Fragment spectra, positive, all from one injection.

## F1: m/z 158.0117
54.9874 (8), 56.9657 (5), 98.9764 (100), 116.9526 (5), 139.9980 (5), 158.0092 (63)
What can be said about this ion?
Reads as inorganic or metal-containing ion. (p = 0.80). tR 14 s.

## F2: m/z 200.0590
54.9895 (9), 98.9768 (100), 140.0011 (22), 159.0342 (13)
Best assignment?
Probably not a sample metabolite as such: calcium adduct ion, CaC7H14NO3+. (p = 0.58). tR 14 s.

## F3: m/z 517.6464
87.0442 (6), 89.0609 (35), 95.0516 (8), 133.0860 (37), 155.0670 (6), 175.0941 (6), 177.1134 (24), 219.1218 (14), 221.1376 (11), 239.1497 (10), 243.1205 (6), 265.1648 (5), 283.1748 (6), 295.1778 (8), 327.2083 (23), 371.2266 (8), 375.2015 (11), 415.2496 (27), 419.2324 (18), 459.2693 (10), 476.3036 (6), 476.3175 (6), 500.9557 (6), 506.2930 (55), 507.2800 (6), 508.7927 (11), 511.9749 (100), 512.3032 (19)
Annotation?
Low-mass fragments fit 89.0609 C4H9O2+, 87.0442 C4H7O2+. Often a marker: 89.0609 (polyethylene glycol unit); isomers are possible. tR 19 s.

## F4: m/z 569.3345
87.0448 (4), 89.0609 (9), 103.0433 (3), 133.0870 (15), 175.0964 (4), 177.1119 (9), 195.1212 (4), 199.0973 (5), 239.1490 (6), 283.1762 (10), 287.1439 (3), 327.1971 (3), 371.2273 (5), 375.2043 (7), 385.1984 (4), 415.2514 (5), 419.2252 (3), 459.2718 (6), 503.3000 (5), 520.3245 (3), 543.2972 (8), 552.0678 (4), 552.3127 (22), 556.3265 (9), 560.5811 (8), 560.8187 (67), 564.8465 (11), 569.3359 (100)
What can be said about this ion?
Low-mass fragments fit 133.0870 C6H13O3+, 89.0609 C4H9O2+, 87.0448 C4H7O2+. Often a marker: 133.0870 (polyethylene glycol unit); isomers are possible. tR 19 s.

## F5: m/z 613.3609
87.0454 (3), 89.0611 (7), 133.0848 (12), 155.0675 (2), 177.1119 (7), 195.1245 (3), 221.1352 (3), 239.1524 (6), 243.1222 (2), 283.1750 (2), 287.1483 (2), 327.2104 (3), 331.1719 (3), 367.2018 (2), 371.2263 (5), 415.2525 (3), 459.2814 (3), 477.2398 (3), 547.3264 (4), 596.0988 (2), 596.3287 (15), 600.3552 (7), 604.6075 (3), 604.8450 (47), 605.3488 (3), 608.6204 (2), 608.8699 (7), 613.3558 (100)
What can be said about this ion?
Low-mass fragments fit 89.0611 C4H9O2+, 87.0454 C4H7O2+. tR 19 s.

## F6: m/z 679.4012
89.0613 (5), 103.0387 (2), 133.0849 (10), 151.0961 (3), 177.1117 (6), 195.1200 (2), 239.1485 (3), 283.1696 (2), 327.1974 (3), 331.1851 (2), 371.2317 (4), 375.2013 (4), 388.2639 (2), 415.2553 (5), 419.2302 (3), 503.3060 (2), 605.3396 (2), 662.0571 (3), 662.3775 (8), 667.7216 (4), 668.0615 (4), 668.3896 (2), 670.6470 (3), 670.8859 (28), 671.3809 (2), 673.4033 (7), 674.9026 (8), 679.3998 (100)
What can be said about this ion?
Losses from the precursor: NH3 to 662.3775. Low-mass fragments fit 103.0387 C4H7O3+. tR 20 s.

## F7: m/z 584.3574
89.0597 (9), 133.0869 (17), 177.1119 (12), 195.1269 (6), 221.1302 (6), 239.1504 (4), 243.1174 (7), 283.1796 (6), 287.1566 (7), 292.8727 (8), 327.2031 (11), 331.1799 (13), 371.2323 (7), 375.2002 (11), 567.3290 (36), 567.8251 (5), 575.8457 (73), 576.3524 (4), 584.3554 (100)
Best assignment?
Low-mass fragments fit 133.0869 C6H13O3+, 89.0597 C4H9O2+. Often a marker: 133.0869 (polyethylene glycol unit); isomers are possible. tR 21 s.

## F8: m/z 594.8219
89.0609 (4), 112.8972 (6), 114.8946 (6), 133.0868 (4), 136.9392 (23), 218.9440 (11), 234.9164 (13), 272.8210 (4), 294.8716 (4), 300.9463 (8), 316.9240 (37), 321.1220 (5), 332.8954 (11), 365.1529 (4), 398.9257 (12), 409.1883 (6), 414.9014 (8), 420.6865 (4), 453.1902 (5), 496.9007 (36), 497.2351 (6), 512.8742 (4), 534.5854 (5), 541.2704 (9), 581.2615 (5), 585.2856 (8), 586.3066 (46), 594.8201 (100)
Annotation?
Reads as inorganic or metal-containing ion. (p = 0.80). tR 21 s.

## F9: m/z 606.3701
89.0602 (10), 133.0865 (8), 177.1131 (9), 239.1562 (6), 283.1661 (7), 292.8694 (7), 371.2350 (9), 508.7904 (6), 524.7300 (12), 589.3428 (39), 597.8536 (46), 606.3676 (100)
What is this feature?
Losses from the precursor: NH3 to 589.3428. Low-mass fragments fit 89.0602 C4H9O2+. Often a marker: 89.0602 (polyethylene glycol unit); isomers are possible. tR 21 s.

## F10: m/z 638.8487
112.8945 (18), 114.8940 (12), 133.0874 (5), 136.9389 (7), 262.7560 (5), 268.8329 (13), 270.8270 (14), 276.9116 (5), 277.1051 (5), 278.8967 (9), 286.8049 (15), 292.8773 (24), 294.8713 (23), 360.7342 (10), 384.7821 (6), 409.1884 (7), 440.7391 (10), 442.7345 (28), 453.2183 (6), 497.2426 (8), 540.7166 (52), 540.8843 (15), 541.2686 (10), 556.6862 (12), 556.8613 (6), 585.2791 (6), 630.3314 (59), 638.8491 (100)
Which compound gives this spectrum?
Reads as inorganic or metal-containing ion. (p = 0.80). tR 22 s.

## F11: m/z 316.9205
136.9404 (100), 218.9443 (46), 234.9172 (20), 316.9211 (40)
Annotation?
Probably not a sample metabolite as such: salt cluster ion, C4H9O8PNaK2+. (p = 0.97). tR 24 s.

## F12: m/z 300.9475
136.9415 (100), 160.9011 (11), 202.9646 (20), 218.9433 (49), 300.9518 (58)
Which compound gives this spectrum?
Reads as inorganic or metal-containing ion. (p = 0.80). tR 26 s.

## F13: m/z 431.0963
136.9407 (2), 152.0657 (1), 180.0603 (1), 181.0644 (9, C13H9O+), 228.0944 (1), 231.0755 (1), 234.9207 (2), 245.0987 (1), 255.0763 (1), 256.0852 (1), 257.0982 (11), 271.0775 (1), 273.0930 (18), 274.0984 (18, C19H14O2+•), 332.8955 (2), 431.0947 (100, C25H19O5S+ precursor)
Which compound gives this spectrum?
[M+H]+ of C25H18O5S; best candidate, uncertain: O=C1C=CC(=C(c2ccc(O)cc2)c2ccccc2S(=O)(=O)Oc2ccccc2)C=C1. Likely class: Benzene and substituted derivatives. (p = 0.67). tR 27 s.
Chance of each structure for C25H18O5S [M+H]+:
- O=C1C=CC(=C(c2ccc(O)cc2)c2ccccc2S(=O)(=O)Oc2ccccc2)C=C1, p=0.67
- not listed, p=0.33

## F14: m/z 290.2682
140.1440 (88, C9H18N+), 141.1475 (100), 242.2477 (16, C15H32NO+ (loss of CH4O2)), 290.2692 (51, C16H36NO3+ precursor)
Annotation?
Best ion formula, uncertain: C16H36NO3+. (p = 0.82). tR 49 s.
Chance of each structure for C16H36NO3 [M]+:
- dodecyl-hydroxy-bis(2-hydroxyethyl)azanium, CCCCCCCCCCCC[N+](O)(CCO)CCO, p=0.47
- CCCCCCCCCCCC[N+](CO)(CO)CCO (in silico), p=0.05
- not listed, p=0.48

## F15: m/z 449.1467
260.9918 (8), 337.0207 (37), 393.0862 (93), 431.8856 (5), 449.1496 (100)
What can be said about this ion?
Losses from the precursor: C4H8 to 393.0862. Ranked ion formulas (unconfirmed): C21H26N2O7P+ (score 0.16, explains 80%). tR 50 s.

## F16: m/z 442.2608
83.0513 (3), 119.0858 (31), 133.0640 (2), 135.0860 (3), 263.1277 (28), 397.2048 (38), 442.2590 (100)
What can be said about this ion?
Losses from the precursor: C2H7N to 397.2048. Low-mass fragments fit 119.0858 C9H11+. Ranked ion formulas (unconfirmed): C23H40NO5S+ (score 0.28, explains 84%); C26H36NO5+ (score 0.13, explains 84%). tR 52 s.

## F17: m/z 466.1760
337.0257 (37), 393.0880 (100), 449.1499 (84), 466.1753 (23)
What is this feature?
Losses from the precursor: NH3 to 449.1499. Ranked ion formulas (unconfirmed): C23H29N3NaO4S+ (score 0.29, explains 95%). tR 52 s.

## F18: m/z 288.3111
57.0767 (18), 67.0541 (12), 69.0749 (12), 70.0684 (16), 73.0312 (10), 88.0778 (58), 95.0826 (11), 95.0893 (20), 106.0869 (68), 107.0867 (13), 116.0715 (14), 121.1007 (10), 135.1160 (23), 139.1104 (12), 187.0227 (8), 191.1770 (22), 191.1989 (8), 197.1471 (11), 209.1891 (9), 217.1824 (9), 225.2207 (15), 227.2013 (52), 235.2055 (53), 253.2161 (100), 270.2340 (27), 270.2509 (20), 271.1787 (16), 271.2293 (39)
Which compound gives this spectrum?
Low-mass fragments fit 67.0541 C5H7+. tR 54 s.

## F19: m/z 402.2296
105.0702 (4, C8H9+), 133.0645 (100, C9H9O+), 235.1347 (5, C14H19O3+), 251.1275 (65, C14H19O4+), 385.1986 (22)
Annotation?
Best ion formula, uncertain: C23H32NO5+. (p = 0.67). tR 55 s.

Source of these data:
Run type: pooled QC
Method: positive ion mode
Project: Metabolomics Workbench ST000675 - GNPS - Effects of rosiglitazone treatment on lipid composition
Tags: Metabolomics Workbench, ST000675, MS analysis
